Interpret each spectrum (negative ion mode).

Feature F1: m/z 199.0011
MID-SIZE PEAKS (10-30%)	62.9637 / 80.9742 [H2O3P- (loss of C4H6O4)] / 161.8418
BIG PEAKS (30-100%)	78.9585 [O3P- (loss of C4H8O4)] / 96.9691 [H2O4P- (loss of C4H6O3)] / 163.8388
Call: [M-H]- of C4H9O7P; best candidate, uncertain: Erythrose 4-phosphate, O=CC(O)C(O)COP(=O)(O)O. (p = 0.68) The spectrum may be mixed. tR 76 s. Collision energy 35.
Chance of each structure for C4H9O7P [M-H]-: Erythrose 4-phosphate, O=CC(O)C(O)COP(=O)(O)O, p=0.68; not listed, p=0.32

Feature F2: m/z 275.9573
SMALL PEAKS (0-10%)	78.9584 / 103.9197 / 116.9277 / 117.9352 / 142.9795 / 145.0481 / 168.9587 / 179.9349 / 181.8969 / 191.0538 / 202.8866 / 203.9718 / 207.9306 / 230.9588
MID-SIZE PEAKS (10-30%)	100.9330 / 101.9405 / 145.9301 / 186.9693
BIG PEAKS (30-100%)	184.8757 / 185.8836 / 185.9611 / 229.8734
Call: Reads as inorganic or metal-containing ion. (p = 0.65). tR 245 s. Collision energy 35.

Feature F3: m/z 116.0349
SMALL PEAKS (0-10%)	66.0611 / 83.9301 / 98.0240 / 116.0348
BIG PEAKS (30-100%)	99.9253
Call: Composition C4H6NO3-; not identified further. This scan alone may not settle the call. Much of the strong signal is not assigned to this ion. The spectrum may be mixed. tR 287 s. Collision energy 35.

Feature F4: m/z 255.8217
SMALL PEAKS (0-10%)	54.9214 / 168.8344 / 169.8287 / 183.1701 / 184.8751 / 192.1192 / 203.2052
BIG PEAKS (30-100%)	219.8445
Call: Reads as inorganic or metal-containing ion. This scan alone may not settle the call. (p = 0.78). tR 313 s. Collision energy 35.

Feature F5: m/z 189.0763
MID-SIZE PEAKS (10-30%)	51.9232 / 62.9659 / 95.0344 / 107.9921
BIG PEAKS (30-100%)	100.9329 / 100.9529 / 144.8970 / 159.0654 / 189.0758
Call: Ion formula probably C8H13O5-. This scan alone may not settle the call. Much of the strong signal is not assigned to this ion. tR 318 s. Collision energy 35.

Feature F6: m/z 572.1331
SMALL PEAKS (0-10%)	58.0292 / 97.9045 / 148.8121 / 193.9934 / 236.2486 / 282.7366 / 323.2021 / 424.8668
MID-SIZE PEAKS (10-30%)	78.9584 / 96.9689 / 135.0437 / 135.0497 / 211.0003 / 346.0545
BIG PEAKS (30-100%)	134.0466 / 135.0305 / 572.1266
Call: [M-H]- of C19H25N8O11P; a weak lead is Nc1ccn(C2OC(COP(=O)(O)OC3C(CO)OC(n4cnc5c(N)ncnc54)C3O)C(O)C2O)c(=O)n1 or something close to it. Class: Pyrimidine nucleotides. The selected precursor is its M+1 isotope peak. (p = 0.52). tR 278 s. Collision energy 35.

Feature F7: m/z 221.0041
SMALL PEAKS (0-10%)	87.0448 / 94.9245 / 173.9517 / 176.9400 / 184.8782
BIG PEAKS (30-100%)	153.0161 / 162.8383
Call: Reads as inorganic or metal-containing ion. (p = 0.65). tR 247 s. Collision energy 35.

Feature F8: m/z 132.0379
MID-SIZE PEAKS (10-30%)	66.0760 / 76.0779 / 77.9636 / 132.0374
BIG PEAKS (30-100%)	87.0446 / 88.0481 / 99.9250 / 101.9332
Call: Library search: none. Formula: undetermined. Neutral losses: CO2 to 88.0481. tR 245 s. Collision energy 35.

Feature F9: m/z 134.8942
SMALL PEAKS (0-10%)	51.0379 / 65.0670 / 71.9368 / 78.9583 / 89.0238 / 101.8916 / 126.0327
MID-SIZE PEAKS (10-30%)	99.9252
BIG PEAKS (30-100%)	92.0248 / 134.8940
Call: Reads as inorganic or metal-containing ion. This scan alone may not settle the call. (p = 0.78). tR 316 s. Collision energy 35.

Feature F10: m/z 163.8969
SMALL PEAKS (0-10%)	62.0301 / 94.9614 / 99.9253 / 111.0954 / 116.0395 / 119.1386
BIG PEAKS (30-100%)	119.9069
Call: Reads as inorganic or metal-containing ion. (p = 0.65). tR 323 s. Collision energy 35.

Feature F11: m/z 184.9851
SMALL PEAKS (0-10%)	56.9584 / 68.0414 / 88.0849 / 118.1184 / 155.8730 / 182.8242
MID-SIZE PEAKS (10-30%)	99.9254
BIG PEAKS (30-100%)	78.9585 [O3P- (loss of C3H6O4)] / 96.9691 [H2O4P- (loss of C3H4O3)] / 116.9279
Call: Composition C3H6O7P-; not identified further. (p = 1.00). tR 278 s. Collision energy 35.

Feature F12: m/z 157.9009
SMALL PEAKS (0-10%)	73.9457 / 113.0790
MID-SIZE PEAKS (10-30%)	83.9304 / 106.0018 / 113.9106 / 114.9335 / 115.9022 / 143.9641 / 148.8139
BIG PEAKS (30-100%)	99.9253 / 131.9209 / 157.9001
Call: Reads as inorganic or metal-containing ion. (p = 0.80). tR 235 s. Collision energy 35.

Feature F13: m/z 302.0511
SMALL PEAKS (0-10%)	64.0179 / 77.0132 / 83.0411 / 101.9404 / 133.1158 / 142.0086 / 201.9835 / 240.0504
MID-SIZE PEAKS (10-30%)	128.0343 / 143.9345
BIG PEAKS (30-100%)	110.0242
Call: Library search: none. Formula candidates: C11H12NO9- (42% of fragment height). tR 271 s. Collision energy 35.

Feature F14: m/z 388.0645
SMALL PEAKS (0-10%)	87.9438 / 88.9635 / 98.0607 [C5H8NO-] / 148.8198 / 175.1932 / 209.8468 / 221.0057 [C3H10O9P- (loss of C8H9NO3)] / 248.1692 / 272.2346
MID-SIZE PEAKS (10-30%)	78.9585 [O3P-] / 148.8109 / 199.0002 [C4H8O7P- (loss of C7H11NO5)] / 300.0466 [C8H15NO9P- (loss of C3H4O3)] / 370.0519 [C11H17NO11P- (loss of H2O)] / 388.0632 [C11H19NO12P- precursor]
BIG PEAKS (30-100%)	96.9691 [H2O4P-]
Call: [M-H]- of C11H20NO12P; best candidate, uncertain: 5-N-Acetyl-9-O-phospho-neuraminic acid, CC(=O)NC1C(O)CC(O)(C(=O)O)OC1C(O)C(O)COP(=O)(O)O. (p = 0.67). tR 327 s. Collision energy 35.
Chance of each structure for C11H20NO12P [M-H]-: 5-N-Acetyl-9-O-phospho-neuraminic acid, CC(=O)NC1C(O)CC(O)(C(=O)O)OC1C(O)C(O)COP(=O)(O)O, p=0.67; CC(=O)NC(C(O)CC(=O)C(=O)O)C(O)C(O)C(O)COP(=O)(O)O, p=0.14; not listed, p=0.19

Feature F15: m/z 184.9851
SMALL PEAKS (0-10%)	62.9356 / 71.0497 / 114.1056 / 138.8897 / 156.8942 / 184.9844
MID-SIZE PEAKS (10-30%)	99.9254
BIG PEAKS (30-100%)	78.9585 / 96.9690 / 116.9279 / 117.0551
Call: Ion formula probably C3H6O7P-. The call may need more than this one scan. Much of the strong signal is not assigned to this ion. The spectrum may be mixed. tR 325 s. Collision energy 35.

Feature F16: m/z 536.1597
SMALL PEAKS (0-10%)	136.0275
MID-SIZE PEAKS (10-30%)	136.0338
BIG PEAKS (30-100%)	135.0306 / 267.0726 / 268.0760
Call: Composition C20H23N8O10-; not identified further. The selected precursor is its M+1 isotope peak. (p = 0.96). tR 240 s. Collision energy 35.

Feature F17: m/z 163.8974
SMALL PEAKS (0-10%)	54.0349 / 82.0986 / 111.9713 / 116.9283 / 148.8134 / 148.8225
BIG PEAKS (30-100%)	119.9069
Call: Reads as inorganic or metal-containing ion. (p = 0.80). tR 167 s. Collision energy 35.

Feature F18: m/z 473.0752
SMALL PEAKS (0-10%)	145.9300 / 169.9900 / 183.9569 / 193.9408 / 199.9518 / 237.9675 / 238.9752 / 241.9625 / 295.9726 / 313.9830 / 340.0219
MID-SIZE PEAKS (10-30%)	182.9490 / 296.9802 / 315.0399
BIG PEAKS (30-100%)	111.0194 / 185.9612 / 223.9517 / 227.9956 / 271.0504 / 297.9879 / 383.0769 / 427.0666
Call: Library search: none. Formula: undetermined. Neutral losses: CH2O2 to 427.0666. tR 138 s. Collision energy 35.

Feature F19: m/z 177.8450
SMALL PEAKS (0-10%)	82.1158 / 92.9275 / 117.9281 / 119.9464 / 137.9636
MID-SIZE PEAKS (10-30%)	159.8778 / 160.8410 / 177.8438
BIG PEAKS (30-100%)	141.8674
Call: Reads as inorganic or metal-containing ion. (p = 0.80). tR 115 s. Collision energy 35.

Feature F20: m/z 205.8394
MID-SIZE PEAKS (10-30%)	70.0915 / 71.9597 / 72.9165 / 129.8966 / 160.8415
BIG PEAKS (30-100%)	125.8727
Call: Reads as inorganic or metal-containing ion. (p = 0.65). tR 249 s. Collision energy 35.

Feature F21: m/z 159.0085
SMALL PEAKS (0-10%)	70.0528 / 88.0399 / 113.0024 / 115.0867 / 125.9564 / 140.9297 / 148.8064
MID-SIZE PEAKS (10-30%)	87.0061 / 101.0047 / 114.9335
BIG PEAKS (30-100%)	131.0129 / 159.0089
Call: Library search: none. Formula: undetermined. Neutral losses: CO to 131.0129. tR 45 s. Collision energy 35.

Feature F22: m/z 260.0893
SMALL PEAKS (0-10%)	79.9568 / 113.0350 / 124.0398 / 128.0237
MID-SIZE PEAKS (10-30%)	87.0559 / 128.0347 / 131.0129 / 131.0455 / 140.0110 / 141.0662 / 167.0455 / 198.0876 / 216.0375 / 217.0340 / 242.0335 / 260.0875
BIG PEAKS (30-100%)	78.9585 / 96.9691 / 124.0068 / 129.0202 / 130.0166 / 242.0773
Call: Ion formula probably C9H14N3O6-. The spectrum may be mixed. tR 50 s. Collision energy 35.

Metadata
Organism or sample type: Homo sapiens
MS platform: Thermo Fusion Tribrid Orbitrap
Sample metadata: clinical group: ulcerative colitis; material: colon biopsy; treatment: after FMT-AID; chromatography: Reversed phase; ACQUITY UPLC CSH C18 (100 x 1 mm, 1.7 um); sample source: Biopsy; factor: Post-FMT
Study: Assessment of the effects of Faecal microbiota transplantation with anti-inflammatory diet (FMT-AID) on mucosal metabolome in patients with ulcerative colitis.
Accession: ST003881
